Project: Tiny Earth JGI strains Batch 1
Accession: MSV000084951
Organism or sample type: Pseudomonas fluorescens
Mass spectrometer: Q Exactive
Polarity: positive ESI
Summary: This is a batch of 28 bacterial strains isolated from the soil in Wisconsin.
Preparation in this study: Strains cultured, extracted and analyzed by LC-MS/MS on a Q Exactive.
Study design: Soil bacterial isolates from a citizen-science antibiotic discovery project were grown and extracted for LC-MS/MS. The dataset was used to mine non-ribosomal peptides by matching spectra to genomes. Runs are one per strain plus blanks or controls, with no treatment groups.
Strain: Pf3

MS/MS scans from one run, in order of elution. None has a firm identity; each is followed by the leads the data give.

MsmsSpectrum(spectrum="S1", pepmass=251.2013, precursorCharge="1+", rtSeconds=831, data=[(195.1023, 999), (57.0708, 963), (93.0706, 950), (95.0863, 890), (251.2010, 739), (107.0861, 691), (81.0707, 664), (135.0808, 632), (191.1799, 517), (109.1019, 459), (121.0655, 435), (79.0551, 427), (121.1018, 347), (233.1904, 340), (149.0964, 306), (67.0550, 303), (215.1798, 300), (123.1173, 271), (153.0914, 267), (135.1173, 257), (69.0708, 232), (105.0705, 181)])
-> Composition C16H27O2+; not identified further. Estimated probability 1.00.
Peak assignments: m/z 57.0708 C4H9+; m/z 67.0550 C5H7+; m/z 69.0708 C5H9+; m/z 79.0551 C6H7+; m/z 81.0707 C6H9+; m/z 93.0706 C7H9+; m/z 95.0863 C7H11+; m/z 105.0705 C8H9+; m/z 107.0861 C8H11+; m/z 109.1019 C8H13+; m/z 121.0655 C8H9O+; m/z 121.1018 C9H13+; m/z 123.1173 C9H15+; m/z 135.0808 C9H11O+; m/z 135.1173 C10H15+; m/z 149.0964 C10H13O+; m/z 153.0914 C9H13O2+ (C7H14 lost); m/z 191.1799 C14H23+ (C2H4O2 lost); m/z 215.1798 C16H23+ (2 H2O lost); m/z 233.1904 C16H25O+ (H2O lost); m/z 251.2010 C16H27O2+ precursor

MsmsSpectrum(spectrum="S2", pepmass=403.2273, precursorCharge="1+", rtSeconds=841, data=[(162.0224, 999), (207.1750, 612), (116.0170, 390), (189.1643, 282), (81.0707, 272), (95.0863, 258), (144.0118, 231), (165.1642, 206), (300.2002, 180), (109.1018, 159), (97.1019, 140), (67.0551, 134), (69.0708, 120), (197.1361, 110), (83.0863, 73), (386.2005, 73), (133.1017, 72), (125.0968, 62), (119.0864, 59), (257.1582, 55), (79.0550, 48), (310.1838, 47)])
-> Likely formula C19H34N2O5S ([M+H]+, ion C19H35N2O5S+). Estimated probability 0.86.
Peak assignments: m/z 67.0551 C5H7+; m/z 69.0708 C5H9+; m/z 79.0550 C6H7+; m/z 81.0707 C6H9+; m/z 83.0863 C6H11+; m/z 95.0863 C7H11+; m/z 97.1019 C7H13+; m/z 109.1018 C8H13+; m/z 116.0170 C4H6NOS+; m/z 119.0864 C9H11+; m/z 125.0968 C8H13O+; m/z 133.1017 C10H13+; m/z 144.0118 C5H6NO2S+; m/z 162.0224 C5H8NO3S+; m/z 165.1642 C12H21+; m/z 189.1643 C14H21+; m/z 197.1361 C12H21S+; m/z 207.1750 C14H23O+; m/z 257.1582 C14H25O2S+; m/z 300.2002 C16H30NO2S+; m/z 310.1838 C17H28NO2S+ (C2H7NO3 lost); m/z 386.2005 C19H32NO5S+ (NH3 lost)

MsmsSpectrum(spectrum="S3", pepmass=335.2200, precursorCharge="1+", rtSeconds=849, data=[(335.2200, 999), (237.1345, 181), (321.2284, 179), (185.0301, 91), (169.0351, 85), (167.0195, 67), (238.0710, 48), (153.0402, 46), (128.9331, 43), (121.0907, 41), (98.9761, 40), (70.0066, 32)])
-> Tentative composition C18H32NaO4+. Another ion of the same compound would help confirm this.

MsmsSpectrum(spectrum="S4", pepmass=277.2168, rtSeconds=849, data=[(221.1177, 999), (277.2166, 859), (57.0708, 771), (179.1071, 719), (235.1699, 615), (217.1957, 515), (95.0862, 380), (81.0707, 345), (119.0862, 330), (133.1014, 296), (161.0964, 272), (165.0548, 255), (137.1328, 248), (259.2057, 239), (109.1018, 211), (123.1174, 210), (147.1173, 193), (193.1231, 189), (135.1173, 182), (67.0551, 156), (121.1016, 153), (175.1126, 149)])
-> Composition C18H29O2+; not identified further. Estimated probability 0.99.
Peak assignments: m/z 57.0708 C4H9+; m/z 67.0551 C5H7+; m/z 81.0707 C6H9+; m/z 95.0862 C7H11+; m/z 109.1018 C8H13+; m/z 119.0862 C9H11+; m/z 121.1016 C9H13+; m/z 123.1174 C9H15+; m/z 133.1014 C10H13+; m/z 135.1173 C10H15+; m/z 137.1328 C10H17+; m/z 147.1173 C11H15+; m/z 161.0964 C11H13O+; m/z 175.1126 C12H15O+; m/z 179.1071 C11H15O2+ (C7H14 lost); m/z 193.1231 C12H17O2+ (C6H12 lost); m/z 217.1957 C16H25+ (C2H4O2 lost); m/z 235.1699 C15H23O2+ (C3H6 lost); m/z 259.2057 C18H27O+ (H2O lost); m/z 277.2166 C18H29O2+ precursor

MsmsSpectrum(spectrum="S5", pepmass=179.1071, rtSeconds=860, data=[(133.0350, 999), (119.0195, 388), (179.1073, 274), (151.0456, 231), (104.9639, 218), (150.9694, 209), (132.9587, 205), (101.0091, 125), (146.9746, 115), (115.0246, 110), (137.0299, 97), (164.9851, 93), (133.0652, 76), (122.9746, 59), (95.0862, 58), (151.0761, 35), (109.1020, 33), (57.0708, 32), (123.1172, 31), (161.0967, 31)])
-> Tentative composition C11H15O2+. May be an in-source fragment. Some main peaks are unassigned, so the spectrum may be mixed.

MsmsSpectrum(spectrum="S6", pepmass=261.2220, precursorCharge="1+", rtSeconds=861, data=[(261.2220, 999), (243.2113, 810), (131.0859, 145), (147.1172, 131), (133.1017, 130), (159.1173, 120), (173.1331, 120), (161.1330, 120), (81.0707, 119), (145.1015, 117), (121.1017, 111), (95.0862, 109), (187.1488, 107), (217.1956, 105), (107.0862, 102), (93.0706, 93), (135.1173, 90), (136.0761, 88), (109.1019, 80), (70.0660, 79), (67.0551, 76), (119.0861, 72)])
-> A weak lead: FA 18:3, C18H30O2, [M+H-H2O]+. Estimated probability 0.56.
Peak assignments: m/z 67.0551 C5H7+; m/z 81.0707 C6H9+; m/z 93.0706 C7H9+; m/z 95.0862 C7H11+; m/z 107.0862 C8H11+; m/z 109.1019 C8H13+; m/z 119.0861 C9H11+; m/z 121.1017 C9H13+; m/z 131.0859 C10H11+; m/z 133.1017 C10H13+; m/z 135.1173 C10H15+; m/z 145.1015 C11H13+; m/z 147.1172 C11H15+; m/z 159.1173 C12H15+; m/z 161.1330 C12H17+; m/z 173.1331 C13H17+ (C5H12O lost); m/z 187.1488 C14H19+ (C4H10O lost); m/z 217.1956 C16H25+ (C2H4O lost); m/z 243.2113 C18H27+ (H2O lost); m/z 261.2220 C18H29O+ precursor

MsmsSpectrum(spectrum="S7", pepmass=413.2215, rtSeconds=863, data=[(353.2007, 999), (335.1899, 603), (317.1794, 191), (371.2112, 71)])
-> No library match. Tentative formulas, best first: C18H37O8S+ (score 0.22, explains 93%); C21H34ClN2O4+ (score 0.17, explains 93%); C20H34N2O5P+ (score 0.08, explains 97%). Precursor loses C2H4O2 to 353.2007.

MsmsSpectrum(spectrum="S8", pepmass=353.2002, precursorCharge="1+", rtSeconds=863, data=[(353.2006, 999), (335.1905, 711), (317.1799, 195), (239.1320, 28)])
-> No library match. Tentative formulas, best first: C19H30ClN2O2+ (score 0.42, explains 60%); C16H33O6S+ (score 0.21, explains 60%). Precursor loses H2O to 335.1905, 2 H2O to 317.1799.

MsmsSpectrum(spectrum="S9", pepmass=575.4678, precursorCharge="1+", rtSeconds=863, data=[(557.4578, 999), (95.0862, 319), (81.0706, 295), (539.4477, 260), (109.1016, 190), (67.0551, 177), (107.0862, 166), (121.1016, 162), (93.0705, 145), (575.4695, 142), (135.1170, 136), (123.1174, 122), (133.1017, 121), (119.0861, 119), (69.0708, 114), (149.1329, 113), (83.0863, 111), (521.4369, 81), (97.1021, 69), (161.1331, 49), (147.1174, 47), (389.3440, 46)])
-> Tentative composition C36H63O5+. Estimated probability 0.86.
Peak assignments: m/z 67.0551 C5H7+; m/z 69.0708 C5H9+; m/z 81.0706 C6H9+; m/z 83.0863 C6H11+; m/z 93.0705 C7H9+; m/z 95.0862 C7H11+; m/z 97.1021 C7H13+; m/z 107.0862 C8H11+; m/z 109.1016 C8H13+; m/z 119.0861 C9H11+; m/z 121.1016 C9H13+; m/z 123.1174 C9H15+; m/z 133.1017 C10H13+; m/z 135.1170 C10H15+; m/z 147.1174 C11H15+; m/z 149.1329 C11H17+; m/z 161.1331 C12H17+; m/z 389.3440 C26H45O2+; m/z 521.4369 C36H57O2+ (3 H2O lost); m/z 539.4477 C36H59O3+ (2 H2O lost); m/z 557.4578 C36H61O4+ (H2O lost); m/z 575.4695 C36H63O5+ precursor

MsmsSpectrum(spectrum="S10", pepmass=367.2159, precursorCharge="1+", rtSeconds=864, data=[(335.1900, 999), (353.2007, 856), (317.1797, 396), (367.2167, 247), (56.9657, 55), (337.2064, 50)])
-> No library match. Tentative formulas, best first: C17H35O6S+ (score 0.80, explains 68%). Top candidate: [M+H]+ of C17H34O6S. Under C17H35O6S+: peaks explained: 353.2007 C16H33O6S+, 337.2064 C16H33O5S+, 335.1900 C16H31O5S+, 317.1797 C16H29O4S+. Precursor loses CH4O to 335.1900.

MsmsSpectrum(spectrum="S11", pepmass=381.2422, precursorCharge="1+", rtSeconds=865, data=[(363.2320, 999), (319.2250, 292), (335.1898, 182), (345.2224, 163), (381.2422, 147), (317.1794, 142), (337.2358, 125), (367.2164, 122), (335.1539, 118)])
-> Tentative composition C25H33O3+. This scan alone may not settle the call.

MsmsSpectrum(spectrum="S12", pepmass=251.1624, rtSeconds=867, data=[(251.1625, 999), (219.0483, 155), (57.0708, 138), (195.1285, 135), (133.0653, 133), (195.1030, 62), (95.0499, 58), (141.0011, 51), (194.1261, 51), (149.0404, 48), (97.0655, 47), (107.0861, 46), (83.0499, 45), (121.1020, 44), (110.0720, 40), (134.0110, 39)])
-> Composition C13H24NaO3+; not identified further. Another ion of the same compound would help confirm this.

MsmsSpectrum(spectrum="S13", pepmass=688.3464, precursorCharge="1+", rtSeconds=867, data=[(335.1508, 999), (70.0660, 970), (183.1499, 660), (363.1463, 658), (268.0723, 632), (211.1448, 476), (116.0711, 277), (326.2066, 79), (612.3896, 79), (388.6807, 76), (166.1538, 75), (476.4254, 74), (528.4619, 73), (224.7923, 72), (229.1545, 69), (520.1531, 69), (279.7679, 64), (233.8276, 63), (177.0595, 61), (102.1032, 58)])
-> Tentative composition C36H46N7O7+. Estimated probability 0.50.
Peak assignments: m/z 70.0660 C4H8N+; m/z 102.1032 C4H12N3+; m/z 116.0711 C5H10NO2+; m/z 183.1499 C10H19N2O+; m/z 211.1448 C11H19N2O2+; m/z 268.0723 C14H10N3O3+

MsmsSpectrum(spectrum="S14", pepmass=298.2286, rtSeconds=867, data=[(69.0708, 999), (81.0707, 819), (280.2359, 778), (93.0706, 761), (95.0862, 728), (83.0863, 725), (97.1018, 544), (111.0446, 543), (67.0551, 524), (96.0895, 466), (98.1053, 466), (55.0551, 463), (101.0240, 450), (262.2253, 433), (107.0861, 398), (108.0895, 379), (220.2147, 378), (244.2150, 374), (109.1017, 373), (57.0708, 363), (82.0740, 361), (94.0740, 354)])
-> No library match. Formula: undetermined. Fragments with one fitting formula: 109.1017 C8H13+, 107.0861 C8H11+, 97.1018 C7H13+, 95.0862 C7H11+, 93.0706 C7H9+, 83.0863 C6H11+.

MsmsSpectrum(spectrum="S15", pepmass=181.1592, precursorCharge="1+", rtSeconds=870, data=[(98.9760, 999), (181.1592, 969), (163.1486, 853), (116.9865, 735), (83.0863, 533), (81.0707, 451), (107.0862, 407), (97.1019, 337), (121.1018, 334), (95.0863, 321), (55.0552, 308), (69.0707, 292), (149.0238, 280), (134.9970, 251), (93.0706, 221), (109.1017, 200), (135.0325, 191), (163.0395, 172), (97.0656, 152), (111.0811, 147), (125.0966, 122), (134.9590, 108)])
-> Composition C12H21O+; not identified further. Estimated probability 1.00.
Peak assignments: m/z 55.0552 C4H7+; m/z 69.0707 C5H9+; m/z 81.0707 C6H9+; m/z 83.0863 C6H11+ (C6H10O lost); m/z 93.0706 C7H9+ (C5H12O lost); m/z 95.0863 C7H11+ (C5H10O lost); m/z 97.0656 C6H9O+ (C6H12 lost); m/z 97.1019 C7H13+ (C5H8O lost); m/z 107.0862 C8H11+ (C4H10O lost); m/z 109.1017 C8H13+ (C4H8O lost); m/z 111.0811 C7H11O+ (C5H10 lost); m/z 121.1018 C9H13+ (C3H8O lost); m/z 125.0966 C8H13O+ (C4H8 lost); m/z 163.1486 C12H19+ (H2O lost); m/z 181.1592 C12H21O+ precursor

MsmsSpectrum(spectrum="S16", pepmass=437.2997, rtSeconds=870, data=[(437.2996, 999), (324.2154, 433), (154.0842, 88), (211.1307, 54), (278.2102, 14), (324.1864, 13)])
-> Tentative composition C22H42N2NaO5+. Estimated probability 0.85.
Peak assignments: m/z 154.0842 C6H13NNaO2+; m/z 211.1307 C10H20NaO3+; m/z 324.2154 C16H31NNaO4+; m/z 437.2996 C22H42N2NaO5+ precursor

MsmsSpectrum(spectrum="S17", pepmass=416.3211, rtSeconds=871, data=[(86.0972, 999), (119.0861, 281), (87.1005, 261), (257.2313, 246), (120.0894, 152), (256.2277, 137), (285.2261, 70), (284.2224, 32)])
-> Tentative composition C22H43N2O5+. Likely class: Carboxylic acids and derivatives. The selected precursor is its M+1 isotope peak. Estimated probability 0.79.

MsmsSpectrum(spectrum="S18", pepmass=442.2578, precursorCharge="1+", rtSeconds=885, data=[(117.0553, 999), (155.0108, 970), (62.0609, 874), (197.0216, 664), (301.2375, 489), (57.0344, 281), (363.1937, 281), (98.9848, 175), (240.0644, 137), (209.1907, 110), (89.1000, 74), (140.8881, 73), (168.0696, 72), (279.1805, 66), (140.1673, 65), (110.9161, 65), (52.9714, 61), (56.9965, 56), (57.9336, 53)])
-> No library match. Formula: undetermined. Precursor loses C2H8NO4P to 301.2375. Fragments with one fitting formula: 117.0553 C5H9O3+.

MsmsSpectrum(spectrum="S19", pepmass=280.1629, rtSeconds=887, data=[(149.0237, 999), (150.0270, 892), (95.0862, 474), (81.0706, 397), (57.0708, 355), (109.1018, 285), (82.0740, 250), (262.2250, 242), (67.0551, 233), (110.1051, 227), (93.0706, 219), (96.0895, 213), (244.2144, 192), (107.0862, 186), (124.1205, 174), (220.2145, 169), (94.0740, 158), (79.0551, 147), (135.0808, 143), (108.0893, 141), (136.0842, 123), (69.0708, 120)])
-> Tentatively Dibutyl phthalate, CCCCOC(=O)c1ccccc1C(=O)OCCCC or a related isomer (C16H22O4, [M+H]+). The selected precursor is its M+1 isotope peak. Estimated probability 0.62.

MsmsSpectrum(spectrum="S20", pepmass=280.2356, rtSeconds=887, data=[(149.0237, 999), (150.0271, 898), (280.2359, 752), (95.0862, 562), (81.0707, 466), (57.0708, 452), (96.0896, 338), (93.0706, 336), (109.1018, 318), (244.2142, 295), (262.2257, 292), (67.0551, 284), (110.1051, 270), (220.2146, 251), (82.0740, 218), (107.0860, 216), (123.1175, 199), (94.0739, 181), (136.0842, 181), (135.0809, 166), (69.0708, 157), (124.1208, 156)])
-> Composition C18H31O2+; not identified further. The selected precursor is its M+1 isotope peak.

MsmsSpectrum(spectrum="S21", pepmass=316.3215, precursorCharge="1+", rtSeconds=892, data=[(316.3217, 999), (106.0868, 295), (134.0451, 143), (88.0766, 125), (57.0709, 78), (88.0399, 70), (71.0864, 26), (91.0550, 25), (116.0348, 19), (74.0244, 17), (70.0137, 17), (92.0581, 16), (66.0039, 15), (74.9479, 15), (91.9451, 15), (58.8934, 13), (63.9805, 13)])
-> Tentative composition C19H42NO2+. Estimated probability 0.76.
Candidates, with the chance of each: FA 19:0, CCCCCCCCCCCCCCCCCCC(=O)O as [M+NH4]+, p=0.30; Methyl stearate, CCCCCCCCCCCCCCCCCC(=O)OC as [M+NH4]+, p=0.08; 2-[2-hydroxyethyl(pentadecyl)amino]ethanol, CCCCCCCCCCCCCCCN(CCO)CCO as [M+H]+, p=0.07; none of these, p=0.55
Peak assignments: m/z 57.0709 C4H9+; m/z 71.0864 C5H11+; m/z 88.0766 C4H10NO+; m/z 106.0868 C4H12NO2+; m/z 316.3217 C19H42NO2+ precursor

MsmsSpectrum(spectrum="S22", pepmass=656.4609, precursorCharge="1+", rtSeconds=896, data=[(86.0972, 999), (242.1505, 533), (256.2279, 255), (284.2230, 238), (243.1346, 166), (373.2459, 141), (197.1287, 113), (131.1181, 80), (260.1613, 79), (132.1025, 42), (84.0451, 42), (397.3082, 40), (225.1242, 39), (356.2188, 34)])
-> Tentative composition C33H62N5O8+. Estimated probability 0.81.
Peak assignments: m/z 84.0451 C4H6NO+; m/z 86.0972 C5H12N+; m/z 131.1181 C6H15N2O+; m/z 132.1025 C6H14NO2+; m/z 197.1287 C10H17N2O2+; m/z 242.1505 C11H20N3O3+; m/z 243.1346 C11H19N2O4+; m/z 256.2279 C15H30NO2+; m/z 260.1613 C11H22N3O4+; m/z 284.2230 C16H30NO3+; m/z 373.2459 C17H33N4O5+
